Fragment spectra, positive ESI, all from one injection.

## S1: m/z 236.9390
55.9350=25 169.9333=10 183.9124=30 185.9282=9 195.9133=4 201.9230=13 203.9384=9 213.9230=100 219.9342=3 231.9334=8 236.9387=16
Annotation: Likely inorganic or metal-containing ion. RT = 0.6 min

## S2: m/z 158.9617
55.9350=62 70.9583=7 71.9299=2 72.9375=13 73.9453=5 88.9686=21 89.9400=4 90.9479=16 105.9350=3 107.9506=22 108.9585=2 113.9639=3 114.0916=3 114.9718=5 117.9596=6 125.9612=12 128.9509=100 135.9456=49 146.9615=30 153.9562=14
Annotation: Likely inorganic or metal-containing ion. RT = 0.6 min

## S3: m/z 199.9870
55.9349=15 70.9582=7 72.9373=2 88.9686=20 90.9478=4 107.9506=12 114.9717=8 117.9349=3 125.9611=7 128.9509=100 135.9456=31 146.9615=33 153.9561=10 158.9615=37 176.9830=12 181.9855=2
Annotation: Likely inorganic or metal-containing ion. RT = 0.6 min

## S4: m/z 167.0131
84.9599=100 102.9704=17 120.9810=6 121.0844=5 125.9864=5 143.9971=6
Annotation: Likely inorganic or metal-containing ion. RT = 0.6 min

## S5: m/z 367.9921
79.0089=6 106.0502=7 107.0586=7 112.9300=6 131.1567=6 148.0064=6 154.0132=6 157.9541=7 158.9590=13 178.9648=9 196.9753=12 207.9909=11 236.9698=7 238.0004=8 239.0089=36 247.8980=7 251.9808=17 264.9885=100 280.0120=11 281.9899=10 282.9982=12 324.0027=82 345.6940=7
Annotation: Probably not a sample metabolite as such: iron adduct ion, FeC9H14NO11+. RT = 0.6 min

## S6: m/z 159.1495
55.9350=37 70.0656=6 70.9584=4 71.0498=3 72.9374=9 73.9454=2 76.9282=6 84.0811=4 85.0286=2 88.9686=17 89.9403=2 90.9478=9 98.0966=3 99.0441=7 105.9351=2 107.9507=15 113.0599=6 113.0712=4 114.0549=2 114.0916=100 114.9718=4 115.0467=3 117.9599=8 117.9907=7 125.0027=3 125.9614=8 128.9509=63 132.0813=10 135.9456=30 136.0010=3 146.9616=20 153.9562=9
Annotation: Ion C8H19N2O+, likely [M+H]+ of C8H18N2O; structure open. Some main peaks are unassigned, so the spectrum may be mixed. RT = 0.7 min

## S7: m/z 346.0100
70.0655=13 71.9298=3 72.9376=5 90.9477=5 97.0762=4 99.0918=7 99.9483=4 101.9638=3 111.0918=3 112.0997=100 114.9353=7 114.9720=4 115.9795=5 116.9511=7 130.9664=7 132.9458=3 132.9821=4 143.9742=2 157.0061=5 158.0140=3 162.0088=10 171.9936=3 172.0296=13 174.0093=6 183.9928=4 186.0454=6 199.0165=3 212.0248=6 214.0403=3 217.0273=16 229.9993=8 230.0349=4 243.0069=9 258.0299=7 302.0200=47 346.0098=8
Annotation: Probably not a sample metabolite as such: iron adduct ion, FeC10H14N2O8+. A better scan would help confirm this. RT = 0.7 min

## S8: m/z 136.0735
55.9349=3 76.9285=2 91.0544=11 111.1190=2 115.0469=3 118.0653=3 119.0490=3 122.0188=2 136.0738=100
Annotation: Unknown. RT = 0.7 min

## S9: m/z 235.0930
56.0501=22(C3H6N+) 86.0603=3 88.0395=3 102.0551=100(C4H8NO2+ (*CCNCC(=O)O)) 114.0552=3 132.0657=26(C5H10NO3+) 143.0816=4(C6H11N2O2+ (C2H4O4 lost)) 160.0607=40(C6H10NO4+ (*CCN(CC(=O)O)CC(=O)O)) 189.0871=24(C7H13N2O4+ (CH2O2 lost)) 193.9299=3 217.0823=22(C8H13N2O5+ (H2O lost)) 235.0929=39(precursor)
Annotation: Likely Ethylenediaminetriacetic acid, O=C(O)CNCCN(CC(=O)O)CC(=O)O (C8H14N2O6, [M+H]+). Likely class: Carboxylic acids and derivatives. RT = 0.8 min.
Ranked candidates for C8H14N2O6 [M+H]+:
- Ethylenediaminetriacetic acid, O=C(O)CNCCN(CC(=O)O)CC(=O)O, p=71%
- something else, p=29%

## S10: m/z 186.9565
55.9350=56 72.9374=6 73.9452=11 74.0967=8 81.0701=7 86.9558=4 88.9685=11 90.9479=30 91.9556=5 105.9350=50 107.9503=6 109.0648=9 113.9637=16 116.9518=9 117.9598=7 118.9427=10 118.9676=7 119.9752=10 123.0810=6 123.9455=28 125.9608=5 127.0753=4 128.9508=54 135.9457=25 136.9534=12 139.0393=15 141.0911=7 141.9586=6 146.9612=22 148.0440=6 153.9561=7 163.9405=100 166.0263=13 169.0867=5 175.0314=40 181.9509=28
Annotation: Likely inorganic or metal-containing ion. RT = 0.9 min

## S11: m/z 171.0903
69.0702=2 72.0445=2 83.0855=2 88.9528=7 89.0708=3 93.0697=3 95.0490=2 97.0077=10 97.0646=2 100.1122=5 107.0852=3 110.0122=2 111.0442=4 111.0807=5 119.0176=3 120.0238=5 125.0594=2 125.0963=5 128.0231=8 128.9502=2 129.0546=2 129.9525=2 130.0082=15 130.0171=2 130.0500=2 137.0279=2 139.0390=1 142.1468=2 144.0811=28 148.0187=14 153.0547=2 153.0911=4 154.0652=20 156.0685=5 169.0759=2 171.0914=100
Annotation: No confident match or formula. RT = 1.0 min

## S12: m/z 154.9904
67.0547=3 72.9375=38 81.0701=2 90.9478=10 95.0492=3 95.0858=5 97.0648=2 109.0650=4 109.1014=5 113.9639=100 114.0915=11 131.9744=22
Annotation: Probably not a sample metabolite as such: iron adduct ion, FeC4H7N2O+. RT = 1.0 min

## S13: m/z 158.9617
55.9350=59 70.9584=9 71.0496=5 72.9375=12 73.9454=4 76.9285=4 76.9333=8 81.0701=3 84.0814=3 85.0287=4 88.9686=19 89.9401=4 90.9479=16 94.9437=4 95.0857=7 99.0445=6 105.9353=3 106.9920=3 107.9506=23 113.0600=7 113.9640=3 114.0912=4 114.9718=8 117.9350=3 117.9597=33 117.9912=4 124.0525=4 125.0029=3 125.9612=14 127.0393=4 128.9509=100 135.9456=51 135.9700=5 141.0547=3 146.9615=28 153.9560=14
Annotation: Likely inorganic or metal-containing ion. RT = 1.3 min

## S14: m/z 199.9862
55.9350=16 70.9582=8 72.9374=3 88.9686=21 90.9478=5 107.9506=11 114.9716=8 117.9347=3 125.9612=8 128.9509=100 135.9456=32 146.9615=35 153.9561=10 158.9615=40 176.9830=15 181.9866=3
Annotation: Likely inorganic or metal-containing ion. RT = 1.5 min

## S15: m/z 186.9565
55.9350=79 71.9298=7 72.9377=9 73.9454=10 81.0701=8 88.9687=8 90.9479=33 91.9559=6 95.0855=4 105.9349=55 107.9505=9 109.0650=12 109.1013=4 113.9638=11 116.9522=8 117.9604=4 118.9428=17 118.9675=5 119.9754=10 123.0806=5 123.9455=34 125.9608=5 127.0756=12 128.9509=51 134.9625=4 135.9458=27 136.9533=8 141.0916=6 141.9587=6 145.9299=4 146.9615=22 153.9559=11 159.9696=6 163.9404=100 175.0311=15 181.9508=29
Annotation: Likely inorganic or metal-containing ion. RT = 1.5 min

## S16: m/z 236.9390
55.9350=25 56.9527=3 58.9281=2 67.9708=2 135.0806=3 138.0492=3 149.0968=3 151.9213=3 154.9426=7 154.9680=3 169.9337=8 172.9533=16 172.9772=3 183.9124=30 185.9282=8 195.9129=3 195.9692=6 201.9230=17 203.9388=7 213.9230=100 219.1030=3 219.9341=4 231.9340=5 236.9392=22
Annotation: Likely inorganic or metal-containing ion. RT = 1.7 min

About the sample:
Species: Mus musculus
Instrument: Q Exactive
Preparation in this study: Microflow LC on a Q Exactive.
Study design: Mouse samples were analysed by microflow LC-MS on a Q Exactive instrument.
Method: microflow LC, Q Exactive
Study: 07192021 samples QE data
